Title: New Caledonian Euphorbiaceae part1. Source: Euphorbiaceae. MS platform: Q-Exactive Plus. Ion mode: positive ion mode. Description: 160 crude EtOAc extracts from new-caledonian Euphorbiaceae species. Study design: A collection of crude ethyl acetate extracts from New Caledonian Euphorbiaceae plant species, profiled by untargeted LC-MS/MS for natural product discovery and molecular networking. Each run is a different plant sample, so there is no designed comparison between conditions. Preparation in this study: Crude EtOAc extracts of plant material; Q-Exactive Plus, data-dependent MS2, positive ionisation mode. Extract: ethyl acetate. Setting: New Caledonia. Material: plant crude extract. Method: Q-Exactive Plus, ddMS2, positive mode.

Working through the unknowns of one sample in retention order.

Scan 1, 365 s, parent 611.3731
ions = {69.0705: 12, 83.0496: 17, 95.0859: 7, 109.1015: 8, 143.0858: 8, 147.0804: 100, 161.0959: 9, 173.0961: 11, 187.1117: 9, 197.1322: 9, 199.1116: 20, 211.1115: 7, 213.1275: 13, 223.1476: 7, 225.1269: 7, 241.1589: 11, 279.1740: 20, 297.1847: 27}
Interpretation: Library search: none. No confident formula. Small ions: 143.0858 C11H11+, 109.1015 C8H13+, 95.0859 C7H11+, 83.0496 C5H7O+, 69.0705 C5H9+.

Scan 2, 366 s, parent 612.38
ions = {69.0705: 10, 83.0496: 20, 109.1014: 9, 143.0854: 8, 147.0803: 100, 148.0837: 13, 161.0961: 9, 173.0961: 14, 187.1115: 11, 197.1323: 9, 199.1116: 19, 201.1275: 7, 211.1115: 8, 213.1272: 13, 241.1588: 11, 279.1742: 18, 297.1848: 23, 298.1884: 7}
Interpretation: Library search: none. No confident formula. Small ions: 143.0854 C11H11+, 109.1014 C8H13+, 83.0496 C5H7O+, 69.0705 C5H9+.

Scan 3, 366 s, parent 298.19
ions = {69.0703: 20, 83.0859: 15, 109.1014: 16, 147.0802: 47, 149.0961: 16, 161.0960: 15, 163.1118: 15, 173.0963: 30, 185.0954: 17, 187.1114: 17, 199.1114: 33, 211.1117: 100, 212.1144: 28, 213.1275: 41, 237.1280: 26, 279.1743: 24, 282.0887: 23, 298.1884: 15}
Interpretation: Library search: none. No confident formula. Small ions: 163.1118 C11H15O+, 149.0961 C10H13O+, 109.1014 C8H13+, 83.0859 C6H11+, 69.0703 C5H9+.

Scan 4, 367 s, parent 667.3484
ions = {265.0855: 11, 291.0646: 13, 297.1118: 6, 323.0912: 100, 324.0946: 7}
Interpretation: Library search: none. No confident formula.

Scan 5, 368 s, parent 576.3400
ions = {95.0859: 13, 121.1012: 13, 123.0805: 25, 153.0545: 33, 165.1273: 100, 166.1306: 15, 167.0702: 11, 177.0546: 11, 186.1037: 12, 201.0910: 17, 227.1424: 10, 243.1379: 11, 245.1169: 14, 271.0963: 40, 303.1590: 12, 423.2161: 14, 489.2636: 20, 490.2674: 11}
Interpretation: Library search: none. No confident formula. Small ions: 165.1273 C11H17O+, 153.0545 C8H9O3+, 123.0805 C8H11O+, 121.1012 C9H13+, 95.0859 C7H11+.

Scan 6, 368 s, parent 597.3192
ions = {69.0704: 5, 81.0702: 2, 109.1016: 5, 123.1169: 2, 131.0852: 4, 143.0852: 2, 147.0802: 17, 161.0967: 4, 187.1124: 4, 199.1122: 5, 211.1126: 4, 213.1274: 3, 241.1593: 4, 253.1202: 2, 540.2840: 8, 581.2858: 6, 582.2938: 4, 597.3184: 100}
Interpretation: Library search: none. No confident formula. Small ions: 143.0852 C11H11+, 131.0852 C10H11+, 123.1169 C9H15+, 109.1016 C8H13+, 81.0702 C6H9+, 69.0704 C5H9+.

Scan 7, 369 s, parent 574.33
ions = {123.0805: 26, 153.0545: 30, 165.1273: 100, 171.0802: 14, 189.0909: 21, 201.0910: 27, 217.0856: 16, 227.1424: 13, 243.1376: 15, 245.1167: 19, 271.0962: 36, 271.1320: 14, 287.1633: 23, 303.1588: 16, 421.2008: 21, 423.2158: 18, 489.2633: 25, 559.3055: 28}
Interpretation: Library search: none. No confident formula. Small ions: 165.1273 C11H17O+, 153.0545 C8H9O3+, 123.0805 C8H11O+.

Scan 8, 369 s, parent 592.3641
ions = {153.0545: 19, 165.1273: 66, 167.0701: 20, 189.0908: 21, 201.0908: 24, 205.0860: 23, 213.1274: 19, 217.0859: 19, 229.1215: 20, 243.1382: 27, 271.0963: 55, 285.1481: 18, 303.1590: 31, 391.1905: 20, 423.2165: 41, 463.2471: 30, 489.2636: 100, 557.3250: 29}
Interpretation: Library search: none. No confident formula. Small ions: 165.1273 C11H17O+, 153.0545 C8H9O3+.

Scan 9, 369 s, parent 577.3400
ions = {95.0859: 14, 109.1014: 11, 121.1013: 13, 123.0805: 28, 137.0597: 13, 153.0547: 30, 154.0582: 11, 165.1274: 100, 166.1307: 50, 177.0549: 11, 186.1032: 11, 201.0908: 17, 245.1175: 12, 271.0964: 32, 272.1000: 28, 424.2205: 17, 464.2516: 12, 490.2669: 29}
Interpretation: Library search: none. No confident formula. Small ions: 165.1274 C11H17O+, 153.0547 C8H9O3+, 123.0805 C8H11O+, 121.1013 C9H13+, 109.1014 C8H13+, 95.0859 C7H11+.

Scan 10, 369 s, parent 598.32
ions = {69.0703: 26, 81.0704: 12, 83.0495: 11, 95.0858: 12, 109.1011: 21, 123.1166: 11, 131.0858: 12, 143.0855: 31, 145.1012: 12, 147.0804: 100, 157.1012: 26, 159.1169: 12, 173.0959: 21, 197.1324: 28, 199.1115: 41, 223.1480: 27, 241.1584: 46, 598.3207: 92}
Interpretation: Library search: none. No confident formula. Small ions: 159.1169 C12H15+, 157.1012 C12H13+, 145.1012 C11H13+, 143.0855 C11H11+, 131.0858 C10H11+, 123.1166 C9H15+, 109.1011 C8H13+, 95.0858 C7H11+, 83.0495 C5H7O+, 81.0704 C6H9+, 69.0703 C5H9+.

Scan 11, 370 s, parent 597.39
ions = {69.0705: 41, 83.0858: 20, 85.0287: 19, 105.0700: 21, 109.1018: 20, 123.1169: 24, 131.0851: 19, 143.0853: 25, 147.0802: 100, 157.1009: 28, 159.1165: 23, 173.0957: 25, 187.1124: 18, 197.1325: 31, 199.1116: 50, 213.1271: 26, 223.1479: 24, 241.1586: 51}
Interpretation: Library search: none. No confident formula. Small ions: 159.1165 C12H15+, 157.1009 C12H13+, 143.0853 C11H11+, 131.0851 C10H11+, 123.1169 C9H15+, 109.1018 C8H13+, 105.0700 C8H9+, 85.0287 C4H5O2+, 83.0858 C6H11+, 69.0705 C5H9+.

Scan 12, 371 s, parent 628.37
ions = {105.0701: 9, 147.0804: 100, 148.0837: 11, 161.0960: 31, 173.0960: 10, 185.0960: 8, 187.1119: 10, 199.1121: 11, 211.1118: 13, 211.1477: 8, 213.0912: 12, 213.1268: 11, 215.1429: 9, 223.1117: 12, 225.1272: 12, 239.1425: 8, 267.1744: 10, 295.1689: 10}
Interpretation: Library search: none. No confident formula. Small ions: 105.0701 C8H9+.

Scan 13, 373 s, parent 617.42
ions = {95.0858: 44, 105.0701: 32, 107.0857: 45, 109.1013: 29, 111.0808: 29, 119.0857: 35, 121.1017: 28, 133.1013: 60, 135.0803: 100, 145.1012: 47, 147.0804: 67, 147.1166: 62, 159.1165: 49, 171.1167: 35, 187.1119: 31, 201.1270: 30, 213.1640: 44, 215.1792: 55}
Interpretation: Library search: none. No confident formula. Small ions: 171.1167 C13H15+, 159.1165 C12H15+, 147.1166 C11H15+, 145.1012 C11H13+, 135.0803 C9H11O+, 133.1013 C10H13+, 121.1017 C9H13+, 119.0857 C9H11+, 111.0808 C7H11O+, 109.1013 C8H13+, 107.0857 C8H11+, 105.0701 C8H9+, 95.0858 C7H11+.

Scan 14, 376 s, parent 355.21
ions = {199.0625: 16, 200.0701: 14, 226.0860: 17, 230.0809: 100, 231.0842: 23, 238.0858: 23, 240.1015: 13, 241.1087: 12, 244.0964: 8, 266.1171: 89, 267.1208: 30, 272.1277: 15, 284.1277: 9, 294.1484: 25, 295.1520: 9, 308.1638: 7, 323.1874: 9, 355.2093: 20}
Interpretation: Composition C22H28NO3+; not identified further. What was isolated is the M+1 isotope of that ion.

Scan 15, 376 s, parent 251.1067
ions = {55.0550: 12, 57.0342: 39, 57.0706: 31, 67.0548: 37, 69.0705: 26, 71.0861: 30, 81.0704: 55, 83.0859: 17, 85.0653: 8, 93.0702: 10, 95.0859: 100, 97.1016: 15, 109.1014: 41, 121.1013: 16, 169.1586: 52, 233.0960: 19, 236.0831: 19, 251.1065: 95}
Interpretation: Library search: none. No confident formula. Small ions: 109.1014 C8H13+, 97.1016 C7H13+, 95.0859 C7H11+, 93.0702 C7H9+, 85.0653 C5H9O+, 83.0859 C6H11+, 81.0704 C6H9+, 71.0861 C5H11+, 69.0705 C5H9+, 67.0548 C5H7+.
